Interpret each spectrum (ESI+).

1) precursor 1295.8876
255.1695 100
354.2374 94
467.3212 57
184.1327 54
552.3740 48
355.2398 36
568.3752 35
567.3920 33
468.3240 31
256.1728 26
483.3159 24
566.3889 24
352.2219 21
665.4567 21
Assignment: Formula: undetermined. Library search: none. It comes off at 543 s.

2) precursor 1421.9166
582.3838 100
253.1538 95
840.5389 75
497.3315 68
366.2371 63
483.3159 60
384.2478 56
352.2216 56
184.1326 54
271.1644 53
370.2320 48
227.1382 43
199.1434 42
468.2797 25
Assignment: Formula: undetermined. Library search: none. It comes off at 541 s.

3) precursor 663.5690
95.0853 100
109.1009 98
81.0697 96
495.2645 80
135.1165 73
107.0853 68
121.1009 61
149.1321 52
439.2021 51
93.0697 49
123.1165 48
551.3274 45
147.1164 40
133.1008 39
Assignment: Best ion formula, uncertain: C45H75O3+. It comes off at 537 s.
Fragment ions: 81.0697 = C6H9+; 93.0697 = C7H9+; 95.0853 = C7H11+; 107.0853 = C8H11+; 109.1009 = C8H13+; 133.1008 = C10H13+; 135.1165 = C10H15+; 147.1164 = C11H15+; 149.1321 = C11H17+

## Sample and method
Organism: Alternaria
Instrument: Q Exactive
Study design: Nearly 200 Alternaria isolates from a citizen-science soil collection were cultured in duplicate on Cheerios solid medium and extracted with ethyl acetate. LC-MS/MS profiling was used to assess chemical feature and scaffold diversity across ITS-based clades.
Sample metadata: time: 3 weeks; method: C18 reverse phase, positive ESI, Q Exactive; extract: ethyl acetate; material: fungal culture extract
Dataset: Chemical and Genetic Fungal Diversity
